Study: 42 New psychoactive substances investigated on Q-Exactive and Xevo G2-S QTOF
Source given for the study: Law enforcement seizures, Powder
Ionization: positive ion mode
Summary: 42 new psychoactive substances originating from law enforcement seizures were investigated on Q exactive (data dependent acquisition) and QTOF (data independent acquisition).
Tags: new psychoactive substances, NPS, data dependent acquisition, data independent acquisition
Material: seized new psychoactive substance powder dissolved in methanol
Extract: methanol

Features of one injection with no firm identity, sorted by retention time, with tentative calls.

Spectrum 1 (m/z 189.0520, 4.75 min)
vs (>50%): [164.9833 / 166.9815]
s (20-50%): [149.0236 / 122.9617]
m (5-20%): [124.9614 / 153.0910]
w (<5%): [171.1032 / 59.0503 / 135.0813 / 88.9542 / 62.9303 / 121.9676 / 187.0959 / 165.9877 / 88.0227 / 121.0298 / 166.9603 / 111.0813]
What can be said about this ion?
Ion formula probably C6H14KO4+. This ion alone may not settle the call. Much of the strong signal is not assigned to this ion.

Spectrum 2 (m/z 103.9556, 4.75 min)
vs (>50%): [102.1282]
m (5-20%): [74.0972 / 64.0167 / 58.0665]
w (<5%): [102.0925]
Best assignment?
No confident match or formula.

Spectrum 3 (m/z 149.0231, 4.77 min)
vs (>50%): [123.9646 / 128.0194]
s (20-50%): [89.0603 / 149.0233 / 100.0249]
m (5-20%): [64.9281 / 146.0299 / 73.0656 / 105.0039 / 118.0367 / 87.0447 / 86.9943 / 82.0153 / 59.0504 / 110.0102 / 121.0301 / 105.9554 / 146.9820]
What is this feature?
Ion formula probably C8H5O3+. The call may need more than this one scan. Much of the strong signal is not assigned to this ion.

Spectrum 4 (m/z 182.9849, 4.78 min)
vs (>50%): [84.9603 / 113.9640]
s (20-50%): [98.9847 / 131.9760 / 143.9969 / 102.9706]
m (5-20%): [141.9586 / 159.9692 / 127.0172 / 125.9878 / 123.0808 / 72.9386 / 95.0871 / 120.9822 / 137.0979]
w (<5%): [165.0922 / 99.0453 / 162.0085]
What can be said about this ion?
Likely inorganic or metal-containing ion. A better scan would help confirm this. (p = 0.78)

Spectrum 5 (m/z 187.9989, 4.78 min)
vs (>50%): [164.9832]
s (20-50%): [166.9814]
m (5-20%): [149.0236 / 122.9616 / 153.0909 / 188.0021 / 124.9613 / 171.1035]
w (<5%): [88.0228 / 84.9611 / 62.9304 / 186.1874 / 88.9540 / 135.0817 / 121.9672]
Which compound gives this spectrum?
Likely inorganic or metal-containing ion. (p = 0.80)

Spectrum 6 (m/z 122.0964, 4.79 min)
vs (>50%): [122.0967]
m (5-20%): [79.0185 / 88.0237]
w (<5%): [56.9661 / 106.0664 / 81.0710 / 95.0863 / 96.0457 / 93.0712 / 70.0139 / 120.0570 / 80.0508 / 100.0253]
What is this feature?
Composition C8H12N+; not identified further. A better scan would help confirm this.

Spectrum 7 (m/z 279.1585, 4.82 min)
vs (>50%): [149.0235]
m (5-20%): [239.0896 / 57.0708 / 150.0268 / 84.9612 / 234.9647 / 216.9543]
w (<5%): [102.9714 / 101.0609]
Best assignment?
Ion C16H23O4+, likely [M+H]+ of C16H22O4; structure open. Class: Benzene and substituted derivatives. (p = 0.87).
Peak formulas, by exact mass: 149.0235: C8H5O3+; 57.0708: C4H9+
Possible structures for C16H22O4 [M+H]+ (probability): Dibutyl phthalate, CCCCOC(=O)c1ccccc1C(=O)OCCCC: 0.44; O=C1CCC2(CC1)OOC1(O2)C2CC3CC(C2)CC1C3: 0.11; Diisobutyl phthalate, CC(C)COC(=O)c1ccccc1C(=O)OCC(C)C: 0.08; Butyl isobutyl phthalate, CCCCOC(=O)c1ccccc1C(=O)OCC(C)C: 0.04; Octyl hydrogen phthalate, CCCCCCCCOC(=O)c1ccccc1C(=O)O: 0.03; not listed: 0.30

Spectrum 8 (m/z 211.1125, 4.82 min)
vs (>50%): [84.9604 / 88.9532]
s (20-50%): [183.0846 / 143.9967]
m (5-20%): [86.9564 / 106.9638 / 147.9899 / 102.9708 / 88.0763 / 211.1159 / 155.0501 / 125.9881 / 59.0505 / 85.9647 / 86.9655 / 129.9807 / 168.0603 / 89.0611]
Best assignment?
Precursor loses C4H8 to 155.0501. By mass alone: 89.0611 C4H9O2+, 88.0763 C4H10NO+, 59.0505 C3H7O+.

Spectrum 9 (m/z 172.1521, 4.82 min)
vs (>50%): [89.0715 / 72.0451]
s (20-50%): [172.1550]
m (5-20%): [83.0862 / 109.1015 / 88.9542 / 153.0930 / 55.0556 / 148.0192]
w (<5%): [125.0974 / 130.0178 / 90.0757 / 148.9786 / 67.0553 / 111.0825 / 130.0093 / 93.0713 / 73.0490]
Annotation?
Ion C9H19N2O+, likely [M+H]+ of C9H18N2O; structure open. What was isolated is the M+1 isotope of that ion. (p = 0.88)

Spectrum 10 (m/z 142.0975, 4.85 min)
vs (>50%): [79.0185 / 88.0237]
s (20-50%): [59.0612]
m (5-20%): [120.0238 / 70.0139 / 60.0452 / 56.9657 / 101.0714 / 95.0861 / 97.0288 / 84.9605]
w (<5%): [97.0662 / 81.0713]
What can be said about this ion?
Ion C6H12N3O+, likely [M+H]+ of C6H11N3O; structure open. Much of the strong signal is not assigned to this ion.

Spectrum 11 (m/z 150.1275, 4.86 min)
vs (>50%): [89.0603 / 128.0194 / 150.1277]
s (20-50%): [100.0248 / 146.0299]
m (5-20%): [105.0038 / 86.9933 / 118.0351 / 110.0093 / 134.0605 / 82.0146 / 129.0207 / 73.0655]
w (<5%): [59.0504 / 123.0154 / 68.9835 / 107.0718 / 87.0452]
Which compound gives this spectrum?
Ion formula probably C10H16N+. The call may need more than this one scan. Much of the strong signal is not assigned to this ion.

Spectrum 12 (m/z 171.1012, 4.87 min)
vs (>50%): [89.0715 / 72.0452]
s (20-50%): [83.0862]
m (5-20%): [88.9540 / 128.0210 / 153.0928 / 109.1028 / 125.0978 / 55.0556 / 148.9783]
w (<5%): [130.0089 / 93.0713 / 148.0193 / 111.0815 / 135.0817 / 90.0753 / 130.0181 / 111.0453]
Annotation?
Ion formula probably C9H15O3+. This ion alone may not settle the call.

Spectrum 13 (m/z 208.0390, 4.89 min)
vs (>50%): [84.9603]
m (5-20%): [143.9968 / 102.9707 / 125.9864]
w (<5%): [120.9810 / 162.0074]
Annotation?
Reads as calcium adduct ion (CaC7H10N3O2+). (p = 0.80)

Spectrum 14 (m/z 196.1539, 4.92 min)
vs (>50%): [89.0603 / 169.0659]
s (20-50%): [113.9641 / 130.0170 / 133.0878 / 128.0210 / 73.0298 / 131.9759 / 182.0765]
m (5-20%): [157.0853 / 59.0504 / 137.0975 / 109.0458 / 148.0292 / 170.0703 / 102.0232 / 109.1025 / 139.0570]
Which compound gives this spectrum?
Ion formula probably C8H22NO4+. A better scan would help confirm this. Much of the strong signal is not assigned to this ion.

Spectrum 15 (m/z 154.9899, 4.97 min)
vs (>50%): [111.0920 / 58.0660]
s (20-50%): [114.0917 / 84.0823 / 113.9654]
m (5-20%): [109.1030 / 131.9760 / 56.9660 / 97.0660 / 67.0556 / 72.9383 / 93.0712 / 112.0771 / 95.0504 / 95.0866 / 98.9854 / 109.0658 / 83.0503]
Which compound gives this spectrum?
Unknown.
